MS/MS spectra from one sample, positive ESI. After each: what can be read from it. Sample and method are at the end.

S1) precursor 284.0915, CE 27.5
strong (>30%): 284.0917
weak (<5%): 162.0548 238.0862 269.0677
Likely formula C16H13NO4 ([M+H]+, ion C16H14NO4+).
Peak formulas, by exact mass: 162.0548: C9H8NO2+ | 238.0862: C15H12NO2+ | 269.0677: C15H11NO4+• | 284.0917: C16H14NO4+ (precursor)

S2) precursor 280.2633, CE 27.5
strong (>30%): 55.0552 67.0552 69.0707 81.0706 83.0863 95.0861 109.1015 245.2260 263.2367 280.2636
A weak lead: FA 18:2 amide, C18H33NO, [M+H]+.
Peak formulas, by exact mass: 55.0552: C4H7+ | 67.0552: C5H7+ | 69.0707: C5H9+ | 81.0706: C6H9+ | 83.0863: C6H11+ | 95.0861: C7H11+ | 109.1015: C8H13+ | 245.2260: C18H29+ | 263.2367: C18H31O+ | 280.2636: C18H34NO+ (precursor)

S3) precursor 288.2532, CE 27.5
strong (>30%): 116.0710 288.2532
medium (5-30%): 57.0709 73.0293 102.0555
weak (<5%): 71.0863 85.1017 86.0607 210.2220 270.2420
Likely 2-(dodecylamino)-3-hydroxybutanoic acid, CCCCCCCCCCCCNC(C(=O)O)C(C)O or a close isomer (C16H33NO3, [M+H]+).
Structure candidates for C16H33NO3 [M+H]+, most likely first: 2-(dodecylamino)-3-hydroxybutanoic acid, CCCCCCCCCCCCNC(C(=O)O)C(C)O, p=34% | 3-[2-hydroxydodecyl(methyl)amino]propanoic acid, CCCCCCCCCCC(O)CN(C)CCC(=O)O, p=6% | not listed, p=60%
Peak formulas, by exact mass: 57.0709: C4H9+ | 71.0863: C5H11+ | 73.0293: C3H5O2+ | 102.0555: C4H8NO2+ | 116.0710: C5H10NO2+ | 288.2532: C16H34NO3+ (precursor)

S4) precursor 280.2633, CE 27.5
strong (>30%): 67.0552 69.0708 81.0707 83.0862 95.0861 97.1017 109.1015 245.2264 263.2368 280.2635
A weak lead: FA 18:2 amide, C18H33NO, [M+H]+.
Peak formulas, by exact mass: 67.0552: C5H7+ | 69.0708: C5H9+ | 81.0707: C6H9+ | 83.0862: C6H11+ | 95.0861: C7H11+ | 97.1017: C7H13+ | 109.1015: C8H13+ | 245.2264: C18H29+ | 263.2368: C18H31O+ | 280.2635: C18H34NO+ (precursor)

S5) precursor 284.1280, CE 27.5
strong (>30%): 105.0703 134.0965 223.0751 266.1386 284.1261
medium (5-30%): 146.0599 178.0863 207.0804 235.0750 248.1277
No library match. No formula scored well. Low-mass fragments fit 134.0965 C9H12N+, 105.0703 C8H9+.

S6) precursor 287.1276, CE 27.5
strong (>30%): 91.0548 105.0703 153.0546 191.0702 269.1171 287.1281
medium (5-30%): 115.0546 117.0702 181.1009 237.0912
[M+H]+ of C17H18O4; a weak lead is 1-(2-hydroxy-4,6-dimethoxyphenyl)-3-phenylpropan-1-one, COc1cc(O)c(C(=O)CCc2ccccc2)c(OC)c1 or something close to it. Class: Linear 1,3-diarylpropanoids.
Structure candidates for C17H18O4 [M+H]+, most likely first: 1-(2-hydroxy-4,6-dimethoxyphenyl)-3-phenylpropan-1-one, COc1cc(O)c(C(=O)CCc2ccccc2)c(OC)c1, p=41% | not listed, p=59%
Peak formulas, by exact mass: 91.0548: C7H7+ | 105.0703: C8H9+ | 115.0546: C9H7+ | 117.0702: C9H9+ | 153.0546: C8H9O3+ | 181.1009: C14H13+ | 191.0702: C11H11O3+ | 237.0912: C16H13O2+ | 269.1171: C17H17O3+ | 287.1281: C17H19O4+ (precursor)

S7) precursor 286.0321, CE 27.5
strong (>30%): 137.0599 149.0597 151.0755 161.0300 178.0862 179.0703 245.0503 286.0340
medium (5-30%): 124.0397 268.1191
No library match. No formula scored well. Low-mass fragments fit 124.0397 C6H6NO2+.

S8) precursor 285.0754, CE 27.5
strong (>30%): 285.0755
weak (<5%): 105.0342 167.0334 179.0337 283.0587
Likely formula C16H12O5 ([M+H]+, ion C16H13O5+).
Structure candidates for C16H12O5 [M+H]+, most likely first: 8-C-Methylgalangin, Cc1c(O)cc(O)c2c(=O)c(O)c(-c3ccccc3)oc12, p=28% | Izalpinin, COc1cc(O)c2c(=O)c(O)c(-c3ccccc3)oc2c1, p=4% | not listed, p=68%
Peak formulas, by exact mass: 105.0342: C7H5O+ | 167.0334: C8H7O4+ | 179.0337: C9H7O4+ | 285.0755: C16H13O5+ (precursor)

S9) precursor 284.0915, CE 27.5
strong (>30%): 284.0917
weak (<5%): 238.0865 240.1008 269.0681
Likely formula C16H13NO4 ([M+H]+, ion C16H14NO4+).
Peak formulas, by exact mass: 238.0865: C15H12NO2+ | 269.0681: C15H11NO4+• | 284.0917: C16H14NO4+ (precursor)

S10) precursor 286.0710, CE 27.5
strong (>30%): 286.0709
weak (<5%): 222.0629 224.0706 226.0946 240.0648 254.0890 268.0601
Likely formula C15H11NO5 ([M+H]+, ion C15H12NO5+).
Structure candidates for C15H11NO5 [M+H]+, most likely first: 2-(4-methyl-3-nitrobenzoyl)benzoic acid, Cc1ccc(C(=O)c2ccccc2C(=O)O)cc1[N+](=O)[O-], p=20% | not listed, p=80%
Peak formulas, by exact mass: 224.0706: C14H10NO2+ | 240.0648: C14H10NO3+ | 268.0601: C15H10NO4+ | 286.0709: C15H12NO5+ (precursor)

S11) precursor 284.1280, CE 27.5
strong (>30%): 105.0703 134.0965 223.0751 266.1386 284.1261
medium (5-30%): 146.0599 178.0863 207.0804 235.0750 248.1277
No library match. No formula scored well. Low-mass fragments fit 134.0965 C9H12N+, 105.0703 C8H9+.

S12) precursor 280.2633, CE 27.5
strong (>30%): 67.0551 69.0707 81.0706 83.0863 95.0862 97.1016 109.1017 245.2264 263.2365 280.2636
A weak lead: FA 18:2 amide, C18H33NO, [M+H]+.
Peak formulas, by exact mass: 67.0551: C5H7+ | 69.0707: C5H9+ | 81.0706: C6H9+ | 83.0863: C6H11+ | 95.0862: C7H11+ | 97.1016: C7H13+ | 109.1017: C8H13+ | 245.2264: C18H29+ | 263.2365: C18H31O+ | 280.2636: C18H34NO+ (precursor)

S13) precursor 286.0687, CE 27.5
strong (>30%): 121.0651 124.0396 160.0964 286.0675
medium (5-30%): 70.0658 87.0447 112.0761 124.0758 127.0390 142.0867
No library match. Formula candidates: C8H17NO8P+, score 0.76. If C8H17NO8P+: assigned ions: 160.0964 C7H14NO3+, 127.0390 C6H7O3+, 121.0651 C8H9O+, 87.0447 C4H7O2+.

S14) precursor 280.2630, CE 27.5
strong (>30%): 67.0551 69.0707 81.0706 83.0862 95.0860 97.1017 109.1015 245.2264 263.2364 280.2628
A weak lead: FA 18:2 amide, C18H33NO, [M+H]+.
Peak formulas, by exact mass: 67.0551: C5H7+ | 69.0707: C5H9+ | 81.0706: C6H9+ | 83.0862: C6H11+ | 95.0860: C7H11+ | 97.1017: C7H13+ | 109.1015: C8H13+ | 245.2264: C18H29+ | 263.2364: C18H31O+ | 280.2628: C18H34NO+ (precursor)

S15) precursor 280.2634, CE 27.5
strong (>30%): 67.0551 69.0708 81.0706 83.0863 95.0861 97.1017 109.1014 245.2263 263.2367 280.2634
A weak lead: FA 18:2 amide, C18H33NO, [M+H]+.
Peak formulas, by exact mass: 67.0551: C5H7+ | 69.0708: C5H9+ | 81.0706: C6H9+ | 83.0863: C6H11+ | 95.0861: C7H11+ | 97.1017: C7H13+ | 109.1014: C8H13+ | 245.2263: C18H29+ | 263.2367: C18H31O+ | 280.2634: C18H34NO+ (precursor)

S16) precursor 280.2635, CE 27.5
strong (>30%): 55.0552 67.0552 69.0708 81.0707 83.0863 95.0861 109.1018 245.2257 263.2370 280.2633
A weak lead: FA 18:2 amide, C18H33NO, [M+H]+.
Peak formulas, by exact mass: 55.0552: C4H7+ | 67.0552: C5H7+ | 69.0708: C5H9+ | 81.0707: C6H9+ | 83.0863: C6H11+ | 95.0861: C7H11+ | 109.1018: C8H13+ | 245.2257: C18H29+ | 263.2370: C18H31O+ | 280.2633: C18H34NO+ (precursor)

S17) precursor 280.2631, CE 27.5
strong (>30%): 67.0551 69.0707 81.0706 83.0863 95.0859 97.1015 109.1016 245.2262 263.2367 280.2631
A weak lead: FA 18:2 amide, C18H33NO, [M+H]+.
Peak formulas, by exact mass: 67.0551: C5H7+ | 69.0707: C5H9+ | 81.0706: C6H9+ | 83.0863: C6H11+ | 95.0859: C7H11+ | 97.1015: C7H13+ | 109.1016: C8H13+ | 245.2262: C18H29+ | 263.2367: C18H31O+ | 280.2631: C18H34NO+ (precursor)

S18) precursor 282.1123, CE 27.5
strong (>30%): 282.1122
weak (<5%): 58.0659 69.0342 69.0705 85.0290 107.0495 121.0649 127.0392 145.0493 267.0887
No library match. No formula scored well. Low-mass fragments fit 121.0649 C8H9O+, 107.0495 C7H7O+, 85.0290 C4H5O2+, 69.0705 C5H9+, 69.0342 C4H5O+.

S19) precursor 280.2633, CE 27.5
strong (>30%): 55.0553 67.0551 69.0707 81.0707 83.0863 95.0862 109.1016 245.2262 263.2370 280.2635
A weak lead: FA 18:2 amide, C18H33NO, [M+H]+.
Peak formulas, by exact mass: 67.0551: C5H7+ | 69.0707: C5H9+ | 81.0707: C6H9+ | 83.0863: C6H11+ | 95.0862: C7H11+ | 109.1016: C8H13+ | 245.2262: C18H29+ | 263.2370: C18H31O+ | 280.2635: C18H34NO+ (precursor)

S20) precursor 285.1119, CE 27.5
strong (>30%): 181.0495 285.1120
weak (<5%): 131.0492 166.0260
Likely Flavokawain b, COc1cc(O)c(C(=O)C=Cc2ccccc2)c(OC)c1 or a close isomer (C17H16O4, [M+H]+). Class: Linear 1,3-diarylpropanoids.
Structure candidates for C17H16O4 [M+H]+, most likely first: Flavokawain b, COc1cc(O)c(C(=O)C=Cc2ccccc2)c(OC)c1, p=38% | 1-(4-hydroxy-2,6-dimethoxyphenyl)-3-phenylprop-2-en-1-one, COc1cc(O)cc(OC)c1C(=O)C=Cc1ccccc1, p=7% | not listed, p=55%
Peak formulas, by exact mass: 181.0495: C9H9O4+ | 285.1120: C17H17O4+ (precursor)

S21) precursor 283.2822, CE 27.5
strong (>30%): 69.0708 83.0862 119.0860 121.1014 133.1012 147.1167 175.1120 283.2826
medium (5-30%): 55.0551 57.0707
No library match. No formula scored well. Low-mass fragments fit 83.0862 C6H11+.

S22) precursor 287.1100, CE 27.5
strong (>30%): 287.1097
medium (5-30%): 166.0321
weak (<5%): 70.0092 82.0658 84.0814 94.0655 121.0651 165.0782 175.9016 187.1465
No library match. No formula scored well. Low-mass fragments fit 121.0651 C8H9O+, 94.0655 C6H8N+, 84.0814 C5H10N+, 82.0658 C5H8N+.

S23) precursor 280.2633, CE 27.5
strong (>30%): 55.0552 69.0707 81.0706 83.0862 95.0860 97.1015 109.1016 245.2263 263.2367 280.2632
A weak lead: FA 18:2 amide, C18H33NO, [M+H]+.
Peak formulas, by exact mass: 55.0552: C4H7+ | 69.0707: C5H9+ | 81.0706: C6H9+ | 83.0862: C6H11+ | 95.0860: C7H11+ | 97.1015: C7H13+ | 109.1016: C8H13+ | 245.2263: C18H29+ | 263.2367: C18H31O+ | 280.2632: C18H34NO+ (precursor)

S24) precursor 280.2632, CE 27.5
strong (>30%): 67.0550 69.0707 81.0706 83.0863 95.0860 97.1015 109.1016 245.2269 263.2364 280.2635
A weak lead: FA 18:2 amide, C18H33NO, [M+H]+.
Peak formulas, by exact mass: 67.0550: C5H7+ | 69.0707: C5H9+ | 81.0706: C6H9+ | 83.0863: C6H11+ | 95.0860: C7H11+ | 97.1015: C7H13+ | 109.1016: C8H13+ | 245.2269: C18H29+ | 263.2364: C18H31O+ | 280.2635: C18H34NO+ (precursor)

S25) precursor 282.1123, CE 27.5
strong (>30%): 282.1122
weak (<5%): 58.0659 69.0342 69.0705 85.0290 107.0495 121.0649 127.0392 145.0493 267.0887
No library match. No formula scored well. Low-mass fragments fit 121.0649 C8H9O+, 107.0495 C7H7O+, 85.0290 C4H5O2+, 69.0705 C5H9+, 69.0342 C4H5O+.

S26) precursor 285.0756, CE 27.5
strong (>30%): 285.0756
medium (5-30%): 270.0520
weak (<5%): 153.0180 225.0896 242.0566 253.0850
[M+H]+ of C16H12O5; a weak lead is Acacetin, COc1ccc(-c2cc(=O)c3c(O)cc(O)cc3o2)cc1 or something close to it.
Structure candidates for C16H12O5 [M+H]+, most likely first: Acacetin, COc1ccc(-c2cc(=O)c3c(O)cc(O)cc3o2)cc1, p=20% | Genkwanin, COc1cc(O)c2c(=O)cc(-c3ccc(O)cc3)oc2c1, p=8% | not listed, p=72%
Peak formulas, by exact mass: 153.0180: C7H5O4+ | 242.0566: C14H10O4+• | 270.0520: C15H10O5+• | 285.0756: C16H13O5+ (precursor)

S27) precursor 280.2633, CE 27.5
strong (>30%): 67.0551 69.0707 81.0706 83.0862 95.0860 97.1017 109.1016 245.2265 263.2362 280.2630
A weak lead: FA 18:2 amide, C18H33NO, [M+H]+.
Peak formulas, by exact mass: 67.0551: C5H7+ | 69.0707: C5H9+ | 81.0706: C6H9+ | 83.0862: C6H11+ | 95.0860: C7H11+ | 97.1017: C7H13+ | 109.1016: C8H13+ | 245.2265: C18H29+ | 263.2362: C18H31O+ | 280.2630: C18H34NO+ (precursor)

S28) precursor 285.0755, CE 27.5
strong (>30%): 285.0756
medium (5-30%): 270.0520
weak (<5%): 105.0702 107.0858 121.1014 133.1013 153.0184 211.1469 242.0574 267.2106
[M+H]+ of C16H12O5; a weak lead is Acacetin, COc1ccc(-c2cc(=O)c3c(O)cc(O)cc3o2)cc1 or something close to it.
Structure candidates for C16H12O5 [M+H]+, most likely first: Acacetin, COc1ccc(-c2cc(=O)c3c(O)cc(O)cc3o2)cc1, p=20% | Genkwanin, COc1cc(O)c2c(=O)cc(-c3ccc(O)cc3)oc2c1, p=8% | not listed, p=72%
Peak formulas, by exact mass: 105.0702: C8H9+ | 153.0184: C7H5O4+ | 242.0574: C14H10O4+• | 270.0520: C15H10O5+• | 285.0756: C16H13O5+ (precursor)

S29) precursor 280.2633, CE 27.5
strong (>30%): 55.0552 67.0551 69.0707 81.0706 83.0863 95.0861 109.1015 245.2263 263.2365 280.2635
A weak lead: FA 18:2 amide, C18H33NO, [M+H]+.
Peak formulas, by exact mass: 55.0552: C4H7+ | 67.0551: C5H7+ | 69.0707: C5H9+ | 81.0706: C6H9+ | 83.0863: C6H11+ | 95.0861: C7H11+ | 109.1015: C8H13+ | 245.2263: C18H29+ | 263.2365: C18H31O+ | 280.2635: C18H34NO+ (precursor)

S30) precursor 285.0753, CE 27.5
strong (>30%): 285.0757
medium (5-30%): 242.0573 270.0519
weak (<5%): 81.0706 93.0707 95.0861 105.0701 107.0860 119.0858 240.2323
[M+H]+ of C16H12O5: Acacetin, COc1ccc(-c2cc(=O)c3c(O)cc(O)cc3o2)cc1, or an isomer much like it.

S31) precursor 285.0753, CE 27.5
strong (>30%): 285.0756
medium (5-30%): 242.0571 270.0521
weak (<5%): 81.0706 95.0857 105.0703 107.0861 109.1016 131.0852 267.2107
Tentative composition C16H13O5+.

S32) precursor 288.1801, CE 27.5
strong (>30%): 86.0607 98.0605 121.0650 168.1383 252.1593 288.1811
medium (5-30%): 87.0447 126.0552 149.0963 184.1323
Likely formula C14H25NO5 ([M+H]+, ion C14H26NO5+).
Peak formulas, by exact mass: 86.0607: C4H8NO+ | 87.0447: C4H7O2+ | 98.0605: C5H8NO+ | 121.0650: C8H9O+ | 126.0552: C6H8NO2+ | 149.0963: C10H13O+ | 168.1383: C10H18NO+ | 252.1593: C14H22NO3+ | 288.1811: C14H26NO5+ (precursor)

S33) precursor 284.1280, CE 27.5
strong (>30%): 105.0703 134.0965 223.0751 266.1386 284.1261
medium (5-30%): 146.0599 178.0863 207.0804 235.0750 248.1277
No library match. No formula scored well. Low-mass fragments fit 134.0965 C9H12N+, 105.0703 C8H9+.

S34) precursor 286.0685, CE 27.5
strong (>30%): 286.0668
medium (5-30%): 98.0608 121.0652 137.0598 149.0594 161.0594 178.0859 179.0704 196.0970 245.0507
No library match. No formula scored well. Low-mass fragments fit 121.0652 C8H9O+.

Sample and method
Study organism: Coptis chinensis
Mass spectrometer: Q Exactive
Title: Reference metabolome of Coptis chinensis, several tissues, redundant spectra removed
